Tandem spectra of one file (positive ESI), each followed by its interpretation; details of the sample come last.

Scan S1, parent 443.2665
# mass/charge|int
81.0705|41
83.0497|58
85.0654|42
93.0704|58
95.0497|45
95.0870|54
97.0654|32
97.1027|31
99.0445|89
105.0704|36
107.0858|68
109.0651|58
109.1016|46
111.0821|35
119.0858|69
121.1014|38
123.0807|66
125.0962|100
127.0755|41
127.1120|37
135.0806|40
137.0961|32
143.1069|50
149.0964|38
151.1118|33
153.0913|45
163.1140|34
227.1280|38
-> Low-mass fragments fit 149.0964 C10H13O+, 143.1069 C8H15O2+, 135.0806 C9H11O+, 127.1120 C8H15O+, 127.0755 C7H11O2+, 125.0962 C8H13O+, 123.0807 C8H11O+, 121.1014 C9H13+, 119.0858 C9H11+, 109.1016 C8H13+, 109.0651 C7H9O+, 107.0858 C8H11+, 105.0704 C8H9+, 99.0445 C5H7O2+, 97.0654 C6H9O+, 95.0497 C6H7O+, 93.0704 C7H9+, 85.0654 C5H9O+, 83.0497 C5H7O+, 81.0705 C6H9+. No formula scored well. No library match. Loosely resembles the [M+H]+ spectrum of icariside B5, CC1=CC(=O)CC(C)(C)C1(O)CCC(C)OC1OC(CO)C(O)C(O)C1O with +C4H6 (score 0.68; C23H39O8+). Observed at 238 s.

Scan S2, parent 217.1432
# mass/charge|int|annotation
79.0548|9|C6H7+
81.0704|6|C6H9+
83.0497|2|
83.0861|21|C6H11+
84.0894|2|
91.0546|2|
93.0703|10|C7H9+
97.1016|80|C7H13+
98.1049|8|
107.0859|37|C8H11+
108.0891|3|
109.1015|3|
111.0807|3|
117.0702|2|
125.0962|100|C8H13O+
126.0995|12|
135.0805|26|C9H11O+
136.0838|3|
143.1066|5|C8H15O2+
153.0909|22|C9H13O2+
154.0943|3|
159.1170|2|
171.1015|7|C9H15O3+
171.1379|11|C10H19O2+
172.1411|1|
189.1119|6|C9H17O4+
199.1326|2|
217.1432|39|C11H21O4+ precursor
-> [M+H]+ of C11H20O4; best candidate, uncertain: azelaic acid monoethyl ester, CCOC(=O)CCCCCCCC(=O)O. Estimated probability 0.55. Observed at 240 s.
Ranked candidates for C11H20O4 [M+H]+: azelaic acid monoethyl ester, CCOC(=O)CCCCCCCC(=O)O 55% | Undecanedioic acid, O=C(O)CCCCCCCCCC(=O)O 3% | other 42%

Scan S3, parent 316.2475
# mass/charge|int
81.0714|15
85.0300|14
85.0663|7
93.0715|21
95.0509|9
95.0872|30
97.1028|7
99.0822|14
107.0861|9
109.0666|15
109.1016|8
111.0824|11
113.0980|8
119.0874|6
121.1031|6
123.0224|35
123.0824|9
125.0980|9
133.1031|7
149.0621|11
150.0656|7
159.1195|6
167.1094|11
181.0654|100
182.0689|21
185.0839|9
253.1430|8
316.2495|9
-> Ion formula C17H34NO4+; adduct and structure open. This scan alone may not settle the call. Some main peaks are unassigned, so the spectrum may be mixed. Observed at 241 s.

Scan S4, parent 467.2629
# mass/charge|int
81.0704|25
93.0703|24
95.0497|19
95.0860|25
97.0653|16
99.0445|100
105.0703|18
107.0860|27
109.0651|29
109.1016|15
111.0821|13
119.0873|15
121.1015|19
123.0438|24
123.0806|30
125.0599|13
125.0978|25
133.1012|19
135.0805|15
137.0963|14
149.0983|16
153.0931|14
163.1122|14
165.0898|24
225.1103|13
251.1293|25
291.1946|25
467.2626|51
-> Candidate ion formulas, none certain: C25H39O8+, score 0.54. If right, neutral C25H38O8, [M+H]+. Under C25H39O8+: fragment formulas: 291.1946 C18H27O3+, 251.1293 C14H19O4+, 163.1122 C11H15O+, 137.0963 C9H13O+, 135.0805 C9H11O+, 133.1012 C10H13+, 125.0599 C7H9O2+, 123.0806 C8H11O+, 123.0438 C7H7O2+, 121.1015 C9H13+, 109.1016 C8H13+, 109.0651 C7H9O+, 107.0860 C8H11+, 105.0703 C8H9+, 99.0445 C5H7O2+, 97.0653 C6H9O+, 95.0860 C7H11+, 95.0497 C6H7O+, 93.0703 C7H9+, 81.0704 C6H9+. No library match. Observed at 241 s.

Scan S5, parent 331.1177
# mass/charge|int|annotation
79.0548|10|C6H7+
81.0705|28|C6H9+
85.1017|14|C6H13+
93.0704|20|C7H9+
95.0860|30|C7H11+
97.0652|10|C6H9O+
99.0809|10|C6H11O+
105.0702|11|C8H9+
107.0859|15|C8H11+
109.0651|9|C7H9O+
109.1016|12|C8H13+
113.0964|20|C7H13O+
119.0859|10|C9H11+
121.1014|29|C9H13+
137.0597|33|C8H9O2+
139.1118|19|
147.1168|13|C11H15+
149.0595|21|C9H9O2+
149.0960|9|C10H13O+
167.0703|39|C9H11O3+
203.1306|11|
211.0751|10|C14H11O2+
277.2159|27|
288.0989|9|C16H16O5+•
295.2272|50|
296.2310|11|
314.2687|14|
331.1171|100|C18H19O6+ precursor
-> Ion formula C18H19O6+; adduct and structure open. This scan alone may not settle the call. Estimated probability 0.91. Observed at 241 s.

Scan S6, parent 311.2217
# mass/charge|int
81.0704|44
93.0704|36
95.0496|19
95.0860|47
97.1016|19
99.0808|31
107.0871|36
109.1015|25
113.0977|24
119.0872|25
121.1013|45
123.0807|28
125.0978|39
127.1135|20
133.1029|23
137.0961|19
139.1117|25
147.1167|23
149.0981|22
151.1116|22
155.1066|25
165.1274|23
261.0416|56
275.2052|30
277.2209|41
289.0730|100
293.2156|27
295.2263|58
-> Ion formula C18H31O4+; adduct and structure open. This scan alone may not settle the call. Observed at 242 s.

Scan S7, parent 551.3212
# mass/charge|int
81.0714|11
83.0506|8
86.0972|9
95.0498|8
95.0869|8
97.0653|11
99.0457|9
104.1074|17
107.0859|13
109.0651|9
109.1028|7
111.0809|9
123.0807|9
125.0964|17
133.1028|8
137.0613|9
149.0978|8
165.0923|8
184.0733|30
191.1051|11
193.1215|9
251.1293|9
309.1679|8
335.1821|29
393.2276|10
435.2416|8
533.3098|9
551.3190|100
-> Neutral losses: H2O to 533.3098. Low-mass fragments fit 125.0964 C8H13O+, 123.0807 C8H11O+, 111.0809 C7H11O+, 109.0651 C7H9O+, 107.0859 C8H11+, 104.1074 C5H14NO+, 97.0653 C6H9O+, 95.0498 C6H7O+, 86.0972 C5H12N+. No formula scored well. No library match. Observed at 242 s.

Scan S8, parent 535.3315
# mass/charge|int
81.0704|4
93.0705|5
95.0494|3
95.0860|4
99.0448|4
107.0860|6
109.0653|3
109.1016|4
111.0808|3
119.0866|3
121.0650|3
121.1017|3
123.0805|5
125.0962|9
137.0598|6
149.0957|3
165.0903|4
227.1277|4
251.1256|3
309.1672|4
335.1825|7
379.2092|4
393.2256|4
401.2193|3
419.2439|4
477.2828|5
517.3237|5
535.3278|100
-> Low-mass fragments fit 125.0962 C8H13O+, 123.0805 C8H11O+, 121.1017 C9H13+, 121.0650 C8H9O+, 111.0808 C7H11O+, 109.1016 C8H13+, 109.0653 C7H9O+, 107.0860 C8H11+, 99.0448 C5H7O2+, 95.0860 C7H11+, 95.0494 C6H7O+, 93.0705 C7H9+, 81.0704 C6H9+. No formula scored well. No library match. Observed at 243 s.

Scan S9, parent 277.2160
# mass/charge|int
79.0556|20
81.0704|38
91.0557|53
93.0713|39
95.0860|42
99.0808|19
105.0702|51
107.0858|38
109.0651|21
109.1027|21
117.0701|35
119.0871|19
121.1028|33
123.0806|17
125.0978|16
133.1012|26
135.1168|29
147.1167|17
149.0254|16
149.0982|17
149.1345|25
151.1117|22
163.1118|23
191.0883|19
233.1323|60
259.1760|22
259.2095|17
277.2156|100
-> Low-mass fragments fit 147.1167 C11H15+, 135.1168 C10H15+, 133.1012 C10H13+, 123.0806 C8H11O+, 117.0701 C9H9+, 109.0651 C7H9O+, 107.0858 C8H11+, 105.0702 C8H9+, 99.0808 C6H11O+, 95.0860 C7H11+, 81.0704 C6H9+. No formula scored well. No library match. Observed at 243 s.

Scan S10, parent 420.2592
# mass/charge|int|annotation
81.0693|9|C6H9+
83.0850|17|C6H11+
95.0848|60|C7H11+
97.1004|27|C7H13+
107.0858|12|C8H11+
109.1015|17|C8H13+
111.0807|11|C7H11O+
121.1013|8|C9H13+
123.0806|9|C8H11O+
125.0962|51|C8H13O+
139.1117|9|C9H15O+
141.0909|11|C8H13O2+
159.1017|19|C8H15O3+
171.1013|8|C9H15O3+
175.0967|15|C8H15O4+
189.1121|55|C9H17O4+
213.1119|29|C11H17O4+
215.1276|65|C11H19O4+
216.1307|9|
227.1276|100|C12H19O4+
228.1310|16|
229.1433|24|C12H21O4+
231.1224|26|C11H19O5+
245.1380|72|C12H21O5+
246.1411|13|
363.2139|8|
385.2216|87|C20H33O7+
386.2253|24|
-> Best ion formula, uncertain: C20H38NO8+. Observed at 243 s.

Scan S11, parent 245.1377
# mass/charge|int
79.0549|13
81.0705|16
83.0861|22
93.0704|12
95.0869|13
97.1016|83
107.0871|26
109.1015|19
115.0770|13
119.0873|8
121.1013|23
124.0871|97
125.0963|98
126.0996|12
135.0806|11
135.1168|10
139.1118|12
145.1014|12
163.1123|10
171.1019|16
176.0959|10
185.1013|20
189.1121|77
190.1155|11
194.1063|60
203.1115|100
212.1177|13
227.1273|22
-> Neutral losses: H2O to 227.1273, C6H10O5 to 83.0861. Low-mass fragments fit 171.1019 C9H15O3+, 145.1014 C11H13+, 135.1168 C10H15+, 125.0963 C8H13O+, 121.1013 C9H13+, 109.1015 C8H13+, 97.1016 C7H13+, 93.0704 C7H9+, 83.0861 C6H11+, 81.0705 C6H9+, 79.0549 C6H7+. No formula scored well. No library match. Observed at 244 s.

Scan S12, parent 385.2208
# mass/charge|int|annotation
79.0548|8|C6H7+
81.0705|15|C6H9+
83.0861|31|C6H11+
93.0704|13|C7H9+
95.0860|100|C7H11+
96.0892|8|
97.0652|7|C6H9O+
97.1016|37|C7H13+
99.0444|10|C5H7O2+
107.0858|16|C8H11+
109.1015|29|C8H13+
111.0807|17|C7H11O+
121.1014|8|C9H13+
123.0804|10|C8H11O+
125.0963|48|C8H13O+
137.0599|7|C8H9O2+
139.1117|8|C9H15O+
141.0908|6|C8H13O2+
153.0910|8|C9H13O2+
159.1015|12|C8H15O3+
171.1014|8|C9H15O3+
173.1174|7|C9H17O3+
175.0966|16|C8H15O4+
189.1121|40|C9H17O4+
213.1118|8|C11H17O4+
227.1275|25|C12H19O4+
277.2151|8|C18H29O2+
385.2215|62|C20H33O7+ precursor
-> Best ion formula, uncertain: C20H33O7+. This ion alone may not settle the call. Estimated probability 0.78. Observed at 245 s.

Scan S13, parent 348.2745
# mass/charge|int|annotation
81.0694|12|C6H9+
85.1006|10|C6H13+
93.0692|11|C7H9+
95.0848|17|C7H11+
97.1004|5|C7H13+
99.0433|6|C5H7O2+
99.0797|10|C6H11O+
107.0859|9|C8H11+
109.1016|7|C8H13+
113.0964|18|C7H13O+
121.1014|18|C9H13+
133.1013|6|C10H13+
135.1169|5|C10H15+
139.1117|17|C9H15O+
147.1168|9|C11H15+
149.0961|6|C10H13O+
151.1117|7|C10H15O+
155.1067|7|C9H15O2+
163.1118|6|C11H15O+
165.1273|12|C11H17O+
167.1066|5|C10H15O2+
183.1380|7|C11H19O2+
185.1163|6|
203.1274|13|C10H19O4+
277.2160|38|C18H29O2+
278.2193|9|
295.2265|100|C18H31O3+
296.2299|24|
-> Best ion formula, uncertain: C18H38NO5+. Estimated probability 0.79. Observed at 245 s.

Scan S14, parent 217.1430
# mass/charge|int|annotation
79.0548|14|C6H7+
81.0705|21|C6H9+
83.0861|25|C6H11+
93.0704|19|C7H9+
95.0504|10|
95.0861|20|C7H11+
97.1016|94|C7H13+
105.0701|15|C8H9+
107.0859|49|C8H11+
109.0664|11|
109.1015|14|C8H13+
125.0962|100|C8H13O+
126.1011|9|
131.0855|15|C10H11+
133.1029|12|
135.0804|32|C9H11O+
145.1029|9|
153.0930|23|
157.1013|16|
159.0823|11|
159.1168|37|
161.0959|16|
173.0145|16|
173.1345|11|
189.0937|20|
199.1513|9|
201.1302|12|
217.1462|39|C11H21O4+ precursor
-> Tentatively the lipid MG 8:0;O (C11H22O5, [M+H-H2O]+). Estimated probability 0.67. Observed at 246 s.

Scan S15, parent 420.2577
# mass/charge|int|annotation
81.0704|20|C6H9+
83.0860|29|C6H11+
93.0704|20|C7H9+
95.0860|58|C7H11+
97.1014|26|C7H13+
107.0860|24|C8H11+
109.1014|37|C8H13+
111.0808|25|C7H11O+
119.0858|15|C9H11+
121.1014|15|C9H13+
123.0807|19|C8H11O+
125.0961|46|C8H13O+
133.1012|15|C10H13+
153.0907|15|C9H13O2+
173.1192|16|C12H15N+•
175.0983|21|
189.1121|46|C9H17O4+
213.1117|48|C11H17O4+
215.1274|23|C11H19O4+
227.1273|69|C12H19O4+
229.1430|20|C12H21O4+
231.1256|18|C14H17NO2+•
245.1415|25|
277.2160|16|C18H29O2+
361.2341|20|
385.2213|100|C20H33O7+
386.2253|29|
403.2866|25|
-> Best ion formula, uncertain: C20H38NO8+. Observed at 249 s.

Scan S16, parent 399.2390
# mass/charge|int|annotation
79.0548|20|C6H7+
81.0712|31|
83.0862|45|C6H11+
85.0653|15|C5H9O+
93.0705|27|C7H9+
95.0506|20|
95.0860|35|C7H11+
97.1016|57|C7H13+
99.0445|30|C5H7O2+
107.0858|43|C8H11+
109.0650|16|C7H9O+
109.1015|100|C8H13+
111.0808|27|C7H11O+
119.0859|20|C9H11+
121.1014|15|C9H13+
123.0807|24|C8H11O+
123.1171|15|C9H15+
125.0963|88|C8H13O+
133.1013|17|C10H13+
135.0806|19|C9H11O+
151.1117|15|C10H15O+
153.0910|16|C9H13O2+
157.0881|15|
167.1089|18|
173.1195|16|
189.1120|64|C9H17O4+
227.1275|43|C12H19O4+
399.2383|71|C21H35O7+ precursor
-> Likely formula C21H34O7 ([M+H]+, ion C21H35O7+). Estimated probability 0.70. Observed at 250 s.

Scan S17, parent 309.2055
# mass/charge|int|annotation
79.0548|10|C6H7+
81.0705|26|C6H9+
93.0703|13|C7H9+
95.0496|16|C6H7O+
95.0860|13|C7H11+
99.0444|8|C5H7O2+
99.0808|10|C6H11O+
100.0219|45|
105.0702|7|C8H9+
107.0858|12|C8H11+
109.0651|48|C7H9O+
109.1015|8|C8H13+
116.0167|40|
118.0323|41|
119.0857|8|C9H11+
121.1013|11|C9H13+
123.0806|35|C8H11O+
125.0962|10|C8H13O+
133.1012|7|C10H13+
139.1117|10|C9H15O+
149.0960|10|C10H13O+
163.1116|7|C11H15O+
166.9562|100|
273.1846|11|C18H25O2+
291.1950|33|C18H27O3+
292.1982|9|
293.2106|15|
309.2049|10|C18H29O4+ precursor
-> Likely formula C18H28O4 ([M+H]+, ion C18H29O4+). Estimated probability 0.71. Observed at 251 s.

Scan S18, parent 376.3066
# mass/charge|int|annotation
81.0705|45|C6H9+
85.0654|39|C5H9O+
93.0704|39|C7H9+
95.0859|53|C7H11+
97.0653|25|C6H9O+
99.0445|40|C5H7O2+
99.0819|27|
107.0859|64|C8H11+
109.0651|29|C7H9O+
109.1016|40|C8H13+
119.0872|34|
121.1014|35|C9H13+
123.0820|52|
125.0963|100|C8H13O+
127.1119|45|C8H15O+
133.1030|31|
135.0806|33|C9H11O+
137.0962|27|C9H13O+
141.0911|27|C8H13O2+
145.1011|31|C11H13+
147.1168|30|C11H15+
149.0961|33|C10H13O+
151.1118|25|C10H15O+
155.1066|50|C9H15O2+
163.1140|24|
173.1349|27|
189.1301|33|
359.2645|25|
-> Best ion formula, uncertain: C20H42NO5+. This ion alone may not settle the call. Estimated probability 0.51. Observed at 252 s.

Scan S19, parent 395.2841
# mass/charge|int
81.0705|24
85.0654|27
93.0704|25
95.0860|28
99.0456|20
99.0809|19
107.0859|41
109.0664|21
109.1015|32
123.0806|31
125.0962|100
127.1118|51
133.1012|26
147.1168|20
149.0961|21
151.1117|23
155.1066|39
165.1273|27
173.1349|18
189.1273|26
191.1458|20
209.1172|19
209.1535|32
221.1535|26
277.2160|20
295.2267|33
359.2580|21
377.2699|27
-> Low-mass fragments fit 147.1168 C11H15+, 133.1012 C10H13+, 127.1118 C8H15O+, 125.0962 C8H13O+, 123.0806 C8H11O+, 109.1015 C8H13+, 107.0859 C8H11+, 99.0809 C6H11O+, 95.0860 C7H11+, 93.0704 C7H9+, 85.0654 C5H9O+, 81.0705 C6H9+. No formula scored well. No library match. Observed at 252 s.

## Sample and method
Listed for the study as a whole: Homo sapiens, environmental samples
Instrument: Orbitrap (Q-Exactive)
Study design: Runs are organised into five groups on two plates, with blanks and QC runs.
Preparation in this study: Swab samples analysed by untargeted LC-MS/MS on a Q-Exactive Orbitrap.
Material: swab
